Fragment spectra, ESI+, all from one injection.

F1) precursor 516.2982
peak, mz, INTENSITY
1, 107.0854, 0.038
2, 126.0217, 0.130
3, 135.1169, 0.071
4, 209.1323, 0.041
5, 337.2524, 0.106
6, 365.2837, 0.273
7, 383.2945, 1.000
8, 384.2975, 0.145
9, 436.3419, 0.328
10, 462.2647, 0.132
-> Ion formula probably C26H46NO7S+. Observed at 4.8 min.

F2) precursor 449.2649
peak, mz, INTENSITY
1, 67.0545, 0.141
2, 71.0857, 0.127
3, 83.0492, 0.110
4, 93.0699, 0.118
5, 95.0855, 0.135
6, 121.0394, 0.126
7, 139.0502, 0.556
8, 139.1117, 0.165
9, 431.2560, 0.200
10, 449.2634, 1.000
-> Fragments with one fitting formula: 139.1117 C9H15O+, 139.0502 C6H7N2O2+, 95.0855 C7H11+, 93.0699 C7H9+, 83.0492 C5H7O+, 71.0857 C5H11+, 67.0545 C5H7+. Formula candidates: C25H33N6O2+ 0.47. Observed at 4.8 min.

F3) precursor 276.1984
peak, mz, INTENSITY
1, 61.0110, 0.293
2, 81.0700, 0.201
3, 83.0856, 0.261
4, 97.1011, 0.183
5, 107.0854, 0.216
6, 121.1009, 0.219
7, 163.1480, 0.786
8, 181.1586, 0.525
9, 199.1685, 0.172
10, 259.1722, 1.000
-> Neutral losses: NH3 to 259.1722. Formula candidates: C14H30NO2S+ 0.78. The first would be C14H29NO2S as [M+H]+. If C14H30NO2S+: fragment formulas: 259.1722 C14H27O2S+, 199.1685 C12H23O2+, 181.1586 C12H21O+, 163.1480 C12H19+, 121.1009 C9H13+, 107.0854 C8H11+, 97.1011 C7H13+, 83.0856 C6H11+, 81.0700 C6H9+, 61.0110 C2H5S+. Observed at 4.8 min.

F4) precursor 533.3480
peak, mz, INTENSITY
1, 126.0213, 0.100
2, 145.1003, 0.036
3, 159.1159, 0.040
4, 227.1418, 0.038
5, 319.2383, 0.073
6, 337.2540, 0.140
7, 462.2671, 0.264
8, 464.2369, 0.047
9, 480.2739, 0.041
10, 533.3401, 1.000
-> Not annotated. Observed at 4.8 min.

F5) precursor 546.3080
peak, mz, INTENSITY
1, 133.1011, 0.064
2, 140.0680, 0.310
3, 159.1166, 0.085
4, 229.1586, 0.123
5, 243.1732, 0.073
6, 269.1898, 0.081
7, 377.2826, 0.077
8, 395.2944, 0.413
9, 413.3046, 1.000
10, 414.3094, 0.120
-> Ion formula probably C27H48NO8S+. Observed at 4.8 min.

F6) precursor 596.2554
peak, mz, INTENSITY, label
1, 126.0219, 0.983, C2H8NO3S+
2, 188.0705, 0.385, C11H10NO2+
3, 205.0968, 0.174, 
4, 208.0638, 0.303, C7H14NO4S+
5, 209.1327, 0.239, C16H17+
6, 227.1437, 0.256, C16H19O+
7, 319.2415, 0.377, C24H31+
8, 337.2520, 0.752, C24H33O+
9, 462.2671, 1.000, 
10, 464.2826, 0.748, 
-> The ion is C26H46NO10S2+. Likely class: Steroids and steroid derivatives. Observed at 4.8 min.

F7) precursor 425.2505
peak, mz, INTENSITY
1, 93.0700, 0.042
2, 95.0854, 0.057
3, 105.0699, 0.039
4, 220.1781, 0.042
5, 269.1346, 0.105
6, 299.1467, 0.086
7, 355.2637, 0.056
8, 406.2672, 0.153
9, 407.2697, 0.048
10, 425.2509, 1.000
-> Ion formula probably C21H38NaO7+. The call may need more than this one scan. Observed at 4.9 min.

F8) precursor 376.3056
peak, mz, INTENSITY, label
1, 67.0545, 0.354, C5H7+
2, 81.0699, 0.905, C6H9+
3, 95.0855, 1.000, C7H11+
4, 121.1010, 0.368, C9H13+
5, 135.1169, 0.471, C10H15+
6, 147.1165, 0.313, C11H15+
7, 201.1481, 0.618, C11H21O3+
8, 221.1106, 0.596, 
9, 223.1681, 0.589, 
10, 305.2466, 0.509, C20H33O2+ (H9NO3 lost)
-> Ion C20H42NO5+, likely [M+NH4]+ of C20H38O5; structure open. Observed at 5.0 min.

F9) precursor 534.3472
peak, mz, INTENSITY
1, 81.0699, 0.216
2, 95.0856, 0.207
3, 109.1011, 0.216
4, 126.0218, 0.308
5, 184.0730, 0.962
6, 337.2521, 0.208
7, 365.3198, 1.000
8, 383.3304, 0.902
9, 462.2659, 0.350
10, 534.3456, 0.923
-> Fragments with one fitting formula: 109.1011 C8H13+, 95.0856 C7H11+, 81.0699 C6H9+. Observed at 5.0 min.

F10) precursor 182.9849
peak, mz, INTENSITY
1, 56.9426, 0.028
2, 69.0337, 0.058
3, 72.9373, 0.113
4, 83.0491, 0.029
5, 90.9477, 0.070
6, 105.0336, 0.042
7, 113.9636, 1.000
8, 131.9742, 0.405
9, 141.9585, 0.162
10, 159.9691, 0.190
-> Reads as inorganic or metal-containing ion. Observed at 5.0 min.

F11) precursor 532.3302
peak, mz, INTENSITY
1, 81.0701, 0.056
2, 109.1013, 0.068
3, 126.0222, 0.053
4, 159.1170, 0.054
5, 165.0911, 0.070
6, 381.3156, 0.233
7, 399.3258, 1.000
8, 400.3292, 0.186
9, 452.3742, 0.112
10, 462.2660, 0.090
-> The ion is C27H50NO7S+. A better scan would help confirm this. Observed at 5.0 min.

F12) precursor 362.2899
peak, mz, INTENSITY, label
1, 67.0545, 0.346, C5H7+
2, 71.0494, 0.389, C4H7O+
3, 81.0700, 0.357, C6H9+
4, 109.1012, 0.496, C8H13+
5, 125.0961, 0.293, C8H13O+
6, 155.1066, 0.388, C9H15O2+
7, 155.1429, 0.344, C10H19O+
8, 173.1173, 1.000, C9H17O3+
9, 187.1328, 0.326, C10H19O3+
10, 277.2157, 0.395, C18H29O2+ (CH11NO3 lost)
-> Ion C19H40NO5+, likely [M+NH4]+ of C19H36O5; structure open. Likely class: Fatty Acyls. Observed at 5.1 min.

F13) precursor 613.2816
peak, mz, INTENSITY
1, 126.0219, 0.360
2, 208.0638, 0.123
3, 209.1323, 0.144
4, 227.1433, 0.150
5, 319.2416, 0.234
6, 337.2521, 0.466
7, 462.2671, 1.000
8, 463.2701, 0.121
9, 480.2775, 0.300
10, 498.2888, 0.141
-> The ion is C26H49N2O10S2+. Observed at 5.1 min.

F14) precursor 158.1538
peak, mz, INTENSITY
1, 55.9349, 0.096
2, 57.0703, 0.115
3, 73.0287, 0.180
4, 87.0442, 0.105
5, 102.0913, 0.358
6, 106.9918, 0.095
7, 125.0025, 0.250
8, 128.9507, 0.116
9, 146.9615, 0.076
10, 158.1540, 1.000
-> Ion C9H20NO+, likely [M+H]+ of C9H19NO; structure open. Observed at 5.1 min.

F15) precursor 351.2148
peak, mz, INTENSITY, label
1, 67.0546, 0.031, C5H7+
2, 71.0858, 0.061, C5H11+
3, 81.0699, 0.083, C6H9+
4, 95.0855, 0.029, C7H11+
5, 99.0803, 0.032, C6H11O+
6, 105.0695, 0.030, C8H9+
7, 133.1014, 0.033, C10H13+
8, 147.1168, 0.031, C11H15+
9, 251.1258, 0.080, C12H20NaO4+
10, 351.2143, 1.000, precursor
-> Ion formula probably C18H32NaO5+. This ion alone may not settle the call. Observed at 5.1 min.

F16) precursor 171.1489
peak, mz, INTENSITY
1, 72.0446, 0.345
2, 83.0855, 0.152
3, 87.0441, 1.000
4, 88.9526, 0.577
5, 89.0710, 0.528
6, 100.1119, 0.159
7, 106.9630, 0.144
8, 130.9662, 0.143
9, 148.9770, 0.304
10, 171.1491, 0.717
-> Ion C9H19N2O+, likely [M+H]+ of C9H18N2O; structure open. Some main peaks are unassigned, so the spectrum may be mixed. Observed at 5.1 min.

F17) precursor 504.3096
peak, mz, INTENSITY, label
1, 105.0697, 0.020, C8H9+
2, 119.0853, 0.025, C9H11+
3, 133.1012, 0.020, C10H13+
4, 135.1168, 0.020, C10H15+
5, 145.1016, 0.022, C11H13+
6, 148.0041, 0.217, C2H7NNaO3S+
7, 185.1337, 0.020, 
8, 460.3244, 0.021, 
9, 486.2648, 0.069, 
10, 504.3120, 1.000, precursor
-> Ion C27H47NNaO4S+, likely [M+Na]+ of C27H47NO4S; structure open. This ion alone may not settle the call. Observed at 5.1 min.

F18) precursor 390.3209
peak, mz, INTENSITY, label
1, 67.0546, 0.391, C5H7+
2, 81.0700, 0.357, C6H9+
3, 93.0698, 0.292, C7H9+
4, 95.0854, 0.339, C7H11+
5, 107.0856, 0.310, C8H11+
6, 109.1012, 0.589, C8H13+
7, 149.0235, 1.000, 
8, 161.1326, 0.270, C12H17+
9, 355.2637, 0.648, 
10, 359.1884, 0.316, 
-> Ion C21H44NO5+, likely [M+NH4]+ of C21H40O5; structure open. A better scan would help confirm this. Observed at 5.2 min.

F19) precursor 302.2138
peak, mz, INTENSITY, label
1, 81.0699, 0.427, C6H9+
2, 83.0856, 0.193, C6H11+
3, 95.0855, 0.482, C7H11+
4, 109.1012, 0.401, C8H13+
5, 133.1011, 0.251, C10H13+
6, 165.1637, 1.000, C12H21+
7, 180.1018, 0.238, 
8, 189.1637, 0.703, C14H21+
9, 207.1742, 0.387, C14H23O+ (C2H9NOS lost)
10, 285.1882, 0.199, C16H29O2S+ (NH3 lost)
-> Ion formula probably C16H32NO2S+. A better scan would help confirm this. Observed at 5.2 min.

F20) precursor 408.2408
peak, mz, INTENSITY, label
1, 67.0545, 0.656, C5H7+
2, 81.0700, 0.741, C6H9+
3, 93.0698, 0.502, C7H9+
4, 95.0854, 0.622, C7H11+
5, 107.0854, 0.443, C8H11+
6, 109.1012, 0.974, C8H13+
7, 173.1176, 0.554, C9H17O3+
8, 277.2157, 1.000, C18H29O2+
9, 355.2635, 0.696, 
10, 359.1884, 0.991, C18H31O5S+ (CH7NO lost)
-> Ion C19H38NO6S+, likely [M+NH4]+ of C19H34O6S; structure open. Observed at 5.2 min.

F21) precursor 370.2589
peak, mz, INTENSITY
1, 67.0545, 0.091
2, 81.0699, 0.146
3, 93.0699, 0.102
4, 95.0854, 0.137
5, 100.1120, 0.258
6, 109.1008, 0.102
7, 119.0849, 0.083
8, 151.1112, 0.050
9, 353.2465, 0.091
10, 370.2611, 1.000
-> Formula candidates: C20H36NO5+ 0.83. If C20H36NO5+: assigned ions: 151.1112 C10H15O+, 119.0849 C9H11+, 109.1008 C8H13+, 100.1120 C6H14N+, 95.0854 C7H11+, 93.0699 C7H9+, 81.0699 C6H9+, 67.0545 C5H7+. Observed at 5.2 min.

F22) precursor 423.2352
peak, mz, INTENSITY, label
1, 111.0428, 0.016, 
2, 148.0035, 0.042, 
3, 159.1160, 0.019, C12H15+
4, 313.1245, 0.129, C13H22NaO7+
5, 349.1448, 0.019, 
6, 355.1882, 0.021, 
7, 423.2348, 1.000, precursor
-> Ion C21H36NaO7+, likely [M+Na]+ of C21H36O7; structure open. A better scan would help confirm this. Observed at 5.2 min.
Chance of each structure for C21H36O7 [M+Na]+: CCC1OC(=O)C(C)C(O)C(C)C(O)C2(C)CC(C)C3(O2)OC1(C)C(O)C3C 8%; CCC1OC(=O)C(C)C(O)C(C)C2OC(=C(C)CC2(C)O)C(C)C(O)C1(C)O 5%; CCC1OC(=O)C(C)C(O)C(C)C2OC3(OC1(C)C(O)C3C)C(C)CC2(C)O 3%; other 84%

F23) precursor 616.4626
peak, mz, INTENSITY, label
1, 57.0340, 0.069, C3H5O+
2, 59.0496, 1.000, C3H7O+
3, 115.0752, 0.044, C6H11O2+
4, 117.0909, 0.378, C6H13O2+
5, 148.0042, 0.019, 
6, 175.1329, 0.146, C9H19O3+
7, 233.1753, 0.041, C12H25O4+
8, 447.3484, 0.026, 
9, 463.2724, 0.025, 
10, 465.2699, 0.026, 
-> [M+NH4]+ of C30H62O11, probably PPG (10), CC(O)COC(C)COC(C)COC(C)COC(C)COC(C)COC(C)COC(C)COC(C)COC(C)CO. Likely class: Organooxygen compounds. Observed at 5.2 min.
Chance of each structure for C30H62O11 [M+NH4]+: PPG (10), CC(O)COC(C)COC(C)COC(C)COC(C)COC(C)COC(C)COC(C)COC(C)COC(C)CO 81%; CC(O)COC(C)COC(C)COC(C)COC(C)COCC(C)OCC(C)OCC(C)OCC(C)OCC(C)O 6%; other 13%

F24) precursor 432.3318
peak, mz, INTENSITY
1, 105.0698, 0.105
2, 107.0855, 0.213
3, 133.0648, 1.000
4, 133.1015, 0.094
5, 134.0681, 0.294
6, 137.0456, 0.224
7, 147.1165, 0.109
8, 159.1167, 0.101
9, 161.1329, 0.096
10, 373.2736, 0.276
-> Fragments with one fitting formula: 161.1329 C12H17+, 159.1167 C12H15+, 147.1165 C11H15+, 137.0456 C5H5N4O+, 133.1015 C10H13+, 107.0855 C8H11+, 105.0698 C8H9+. Formula candidates: C23H46NO6+ 0.27. Observed at 5.2 min.

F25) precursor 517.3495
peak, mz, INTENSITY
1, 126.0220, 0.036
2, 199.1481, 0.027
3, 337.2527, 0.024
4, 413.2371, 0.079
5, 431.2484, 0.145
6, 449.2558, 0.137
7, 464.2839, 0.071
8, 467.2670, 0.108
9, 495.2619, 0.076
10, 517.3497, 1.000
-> Unassigned. Observed at 5.3 min.

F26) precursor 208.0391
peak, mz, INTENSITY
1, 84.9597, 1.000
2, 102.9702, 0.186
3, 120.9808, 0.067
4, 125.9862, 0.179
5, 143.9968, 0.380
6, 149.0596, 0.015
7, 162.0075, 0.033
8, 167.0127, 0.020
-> Likely calcium adduct ion: CaC7H10N3O2+. Observed at 5.3 min.

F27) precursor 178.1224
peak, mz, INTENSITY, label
1, 58.0655, 0.173, C3H8N+
2, 79.0543, 0.048, C6H7+ (C5H9NO lost)
3, 81.0699, 0.101, C6H9+ (C5H7NO lost)
4, 88.0214, 0.048, 
5, 91.0541, 0.156, C7H7+ (C4H9NO lost)
6, 95.0856, 0.062, C7H11+ (C4H5NO lost)
7, 119.0491, 0.466, C8H7O+ (C3H9N lost)
8, 155.9748, 0.088, 
9, 161.1324, 0.059, 
10, 178.1225, 1.000, precursor
-> Ion C11H16NO+, likely [M]+ of C11H16NO; structure open. Observed at 5.3 min.
Chance of each structure for C11H16NO [M]+: (2-formylphenyl)methyl-trimethylazanium, C[N+](C)(C)Cc1ccccc1C=O 45%; trimethyl(phenacyl)azanium, C[N+](C)(C)CC(=O)c1ccccc1 18%; (3-formylphenyl)methyl-trimethylazanium, C[N+](C)(C)Cc1cccc(C=O)c1 14%; (4-formylphenyl)methyl-trimethylazanium, C[N+](C)(C)Cc1ccc(C=O)cc1 8%; other 15%

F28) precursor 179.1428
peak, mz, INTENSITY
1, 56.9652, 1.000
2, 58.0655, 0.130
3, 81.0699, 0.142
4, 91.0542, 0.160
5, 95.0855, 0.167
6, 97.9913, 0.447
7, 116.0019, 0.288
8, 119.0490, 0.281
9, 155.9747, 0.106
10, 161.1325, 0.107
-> The ion is C12H19O+. Some main peaks are unassigned, so the spectrum may be mixed. Observed at 5.3 min.

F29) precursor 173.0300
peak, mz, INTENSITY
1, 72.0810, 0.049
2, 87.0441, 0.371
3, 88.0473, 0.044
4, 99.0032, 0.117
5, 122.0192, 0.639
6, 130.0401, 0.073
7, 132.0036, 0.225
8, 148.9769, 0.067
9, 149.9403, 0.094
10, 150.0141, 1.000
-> Not annotated. Observed at 5.4 min.

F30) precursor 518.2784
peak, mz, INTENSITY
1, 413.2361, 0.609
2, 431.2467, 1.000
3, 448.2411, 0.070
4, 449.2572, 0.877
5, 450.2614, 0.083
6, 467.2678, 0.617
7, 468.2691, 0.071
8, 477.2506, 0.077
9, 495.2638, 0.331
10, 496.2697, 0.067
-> Formula candidates: C25H44NO8S+ 0.11. Observed at 5.4 min.

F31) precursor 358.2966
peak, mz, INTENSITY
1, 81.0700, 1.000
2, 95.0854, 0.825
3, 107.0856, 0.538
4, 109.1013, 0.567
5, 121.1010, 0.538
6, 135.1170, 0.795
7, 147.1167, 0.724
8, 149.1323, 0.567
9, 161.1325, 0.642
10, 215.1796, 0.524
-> Fragments with one fitting formula: 149.1323 C11H17+, 147.1167 C11H15+, 135.1170 C10H15+, 121.1010 C9H13+, 109.1013 C8H13+, 107.0856 C8H11+, 95.0854 C7H11+, 81.0700 C6H9+. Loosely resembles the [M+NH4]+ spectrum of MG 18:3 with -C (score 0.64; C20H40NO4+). Observed at 5.5 min.

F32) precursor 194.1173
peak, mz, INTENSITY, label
1, 58.0656, 0.190, C3H8N+
2, 81.0701, 0.020, 
3, 93.0699, 0.015, 
4, 107.0492, 0.027, C7H7O+ (C4H9NO lost)
5, 111.9682, 0.028, 
6, 116.9679, 0.017, 
7, 133.1011, 0.015, 
8, 135.0440, 0.551, C8H7O2+ (C3H9N lost)
9, 136.0474, 0.020, 
10, 194.1175, 1.000, precursor
-> [M]+ of C11H16NO2; best candidate, uncertain: (4-carboxyphenyl)methyl-trimethylazanium, C[N+](C)(C)Cc1ccc(C(=O)O)cc1. Observed at 5.5 min.
Chance of each structure for C11H16NO2 [M]+: (4-carboxyphenyl)methyl-trimethylazanium, C[N+](C)(C)Cc1ccc(C(=O)O)cc1 57%; (3-carboxyphenyl)methyl-trimethylazanium, C[N+](C)(C)Cc1cccc(C(=O)O)c1 6%; other 37%

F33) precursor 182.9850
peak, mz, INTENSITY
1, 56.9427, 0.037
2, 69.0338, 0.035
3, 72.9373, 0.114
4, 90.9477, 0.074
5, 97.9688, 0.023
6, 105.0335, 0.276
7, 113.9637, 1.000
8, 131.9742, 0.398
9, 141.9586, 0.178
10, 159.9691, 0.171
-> Reads as inorganic or metal-containing ion. Observed at 5.5 min.

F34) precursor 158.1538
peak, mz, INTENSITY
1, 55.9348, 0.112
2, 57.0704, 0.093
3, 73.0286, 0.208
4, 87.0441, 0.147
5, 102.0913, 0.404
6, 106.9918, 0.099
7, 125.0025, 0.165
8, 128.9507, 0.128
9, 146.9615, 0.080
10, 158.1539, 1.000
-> Ion C9H20NO+, likely [M+H]+ of C9H19NO; structure open. Observed at 5.5 min.

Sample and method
Species: Mus musculus
Acquired on: Q Exactive
Study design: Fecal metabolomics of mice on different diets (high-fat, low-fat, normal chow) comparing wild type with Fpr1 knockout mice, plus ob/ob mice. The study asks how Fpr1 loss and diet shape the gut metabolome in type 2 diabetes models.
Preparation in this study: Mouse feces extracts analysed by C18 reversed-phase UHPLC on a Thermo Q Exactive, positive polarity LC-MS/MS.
Medium: high-fat diet
Material: feces
Study: SEED - Fpr1
Repository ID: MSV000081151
